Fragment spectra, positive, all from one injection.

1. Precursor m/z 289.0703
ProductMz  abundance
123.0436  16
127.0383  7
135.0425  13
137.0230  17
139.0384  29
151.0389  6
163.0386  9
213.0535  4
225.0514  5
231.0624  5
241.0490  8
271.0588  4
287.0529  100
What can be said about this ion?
The ion is C15H13O6+. This scan alone may not settle the call. Observed at 181 s.

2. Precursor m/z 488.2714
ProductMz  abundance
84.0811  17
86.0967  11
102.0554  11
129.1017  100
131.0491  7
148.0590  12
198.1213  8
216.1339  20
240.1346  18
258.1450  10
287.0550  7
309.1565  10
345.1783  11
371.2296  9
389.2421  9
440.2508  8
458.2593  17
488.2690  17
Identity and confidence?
Ion formula probably C21H38N5O8+. This scan alone may not settle the call. Estimated probability 0.63. Observed at 198 s.
Peaks:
m/z 488.2690 precursor
m/z 458.2593 C20H36N5O7+
m/z 440.2508 C20H34N5O6+
m/z 371.2296 C17H31N4O5+
m/z 258.1450 C11H20N3O4+
m/z 240.1346 C11H18N3O3+
m/z 216.1339 C9H18N3O3+
m/z 131.0491 C9H7O+
m/z 129.1017 C6H13N2O+
m/z 102.0554 C4H8NO2+
m/z 86.0967 C5H12N+
m/z 84.0811 C5H10N+

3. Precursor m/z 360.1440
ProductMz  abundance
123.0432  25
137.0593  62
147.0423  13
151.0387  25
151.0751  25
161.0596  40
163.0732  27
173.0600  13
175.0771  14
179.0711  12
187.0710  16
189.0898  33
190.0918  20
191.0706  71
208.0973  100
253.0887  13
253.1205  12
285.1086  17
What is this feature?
Likely formula C19H21NO6 ([M+H]+, ion C19H22NO6+). This scan alone may not settle the call. Estimated probability 0.90. Observed at 201 s.
Candidates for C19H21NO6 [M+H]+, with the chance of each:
Oc1ccc(C2Oc3cc(O)c(C4CCCN4)c(O)c3CC2O)cc1O (in silico) (0.10)
Oc1ccc(C2Oc3c(c(O)cc(O)c3C3CCCN3)CC2O)cc1O (in silico) (0.03)
other (0.87)
Peaks:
m/z 253.1205 C17H17O2+
m/z 208.0973 C11H14NO3+
m/z 191.0706 C11H11O3+
m/z 189.0898 C12H13O2+
m/z 179.0711 C10H11O3+
m/z 173.0600 C11H9O2+
m/z 161.0596 C10H9O2+
m/z 151.0751 C9H11O2+
m/z 151.0387 C8H7O3+
m/z 147.0423 C9H7O2+
m/z 137.0593 C8H9O2+
m/z 123.0432 C7H7O2+

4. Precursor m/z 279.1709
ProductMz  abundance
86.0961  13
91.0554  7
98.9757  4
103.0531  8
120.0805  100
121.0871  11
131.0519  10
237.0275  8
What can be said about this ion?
Tentatively H-Phe-Leu-OH, CC(C)CC(NC(=O)C(N)Cc1ccccc1)C(=O)O or a related isomer (C15H22N2O3, [M+H]+). Likely class: Carboxylic acids and derivatives. Estimated probability 0.54. Observed at 209 s.
Peaks:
m/z 121.0871 C5H13O3+
m/z 120.0805 C8H10N+
m/z 103.0531 C8H7+
m/z 91.0554 C7H7+
m/z 86.0961 C5H12N+

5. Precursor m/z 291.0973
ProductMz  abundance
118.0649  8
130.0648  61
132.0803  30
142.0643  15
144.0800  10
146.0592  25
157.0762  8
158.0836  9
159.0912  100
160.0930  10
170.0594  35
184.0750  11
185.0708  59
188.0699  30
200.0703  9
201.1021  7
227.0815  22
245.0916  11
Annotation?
[M+H]+ of C14H14N2O5; best candidate, uncertain: Malonyltryptophan, O=C(O)CC(=O)NC(Cc1c[nH]c2ccccc12)C(=O)O. Likely class: Carboxylic acids and derivatives. Estimated probability 0.67. Observed at 215 s.
Candidates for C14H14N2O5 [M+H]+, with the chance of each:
Malonyltryptophan, O=C(O)CC(=O)NC(Cc1c[nH]c2ccccc12)C(=O)O (0.67)
other (0.33)
Peaks:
m/z 245.0916 C13H13N2O3+
m/z 227.0815 C13H11N2O2+
m/z 201.1021 C12H13N2O+
m/z 200.0703 C12H10NO2+
m/z 188.0699 C11H10NO2+
m/z 185.0708 C11H9N2O+
m/z 184.0750 C12H10NO+
m/z 170.0594 C11H8NO+
m/z 159.0912 C10H11N2+
m/z 157.0762 C10H9N2+
m/z 146.0592 C9H8NO+
m/z 144.0800 C10H10N+
m/z 142.0643 C10H8N+
m/z 132.0803 C9H10N+
m/z 130.0648 C9H8N+
m/z 118.0649 C8H8N+

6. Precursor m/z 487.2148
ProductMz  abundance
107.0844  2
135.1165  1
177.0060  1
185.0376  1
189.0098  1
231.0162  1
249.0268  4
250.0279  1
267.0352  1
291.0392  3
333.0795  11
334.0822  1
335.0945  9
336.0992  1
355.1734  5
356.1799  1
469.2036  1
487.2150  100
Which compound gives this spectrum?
Ion formula probably C21H36NaO11+. Estimated probability 0.83. Observed at 221 s.
Candidates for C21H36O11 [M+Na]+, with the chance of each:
C=CC(C)(CCC=C(C)CO)OC1OC(COC2OCC(O)C(O)C2O)C(O)C(O)C1O (0.08)
C=CC(C)(O)CCC=C(C)COC1OC(COC2OCC(O)C(O)C2O)C(O)C(O)C1O (0.04)
Linalool 3,6-oxide primeveroside, C=CC1(C)CCC(C(C)(C)OC2OC(COC3OCC(O)C(O)C3O)C(O)C(O)C2O)O1 (0.03)
other (0.85)
Peaks:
m/z 487.2150 precursor
m/z 469.2036 C21H34NaO10+
m/z 267.0352 C8H11O10+
m/z 135.1165 C10H15+
m/z 107.0844 C8H11+

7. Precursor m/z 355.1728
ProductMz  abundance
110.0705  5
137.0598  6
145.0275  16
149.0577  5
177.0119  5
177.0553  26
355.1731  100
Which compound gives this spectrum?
Likely formula C16H28O7 ([M+Na]+, ion C16H28NaO7+). This scan alone may not settle the call. Estimated probability 0.82. Observed at 223 s.
Peaks:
m/z 355.1731 precursor
m/z 177.0553 C10H9O3+
m/z 149.0577 C7H10NaO2+
m/z 145.0275 C9H5O2+
m/z 137.0598 C8H9O2+

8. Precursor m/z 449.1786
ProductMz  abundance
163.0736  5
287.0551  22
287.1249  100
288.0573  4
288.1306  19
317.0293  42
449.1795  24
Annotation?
Likely formula C21H30O9 ([M+Na]+, ion C21H30NaO9+). Estimated probability 0.89. Observed at 230 s.
Peaks:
m/z 449.1795 precursor
m/z 287.1249 C15H20NaO4+

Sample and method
Source given for the study: food metagenome
Instrument: maXis
Food category: food_source_plant
Method: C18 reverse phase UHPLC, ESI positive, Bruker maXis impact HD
Extract: ethanol-water (19:1)
Material: Raspberries_red_raw
Setting: solid material, frozen
Dataset: GFOP - Food - Beverage - Data set 1
Tags: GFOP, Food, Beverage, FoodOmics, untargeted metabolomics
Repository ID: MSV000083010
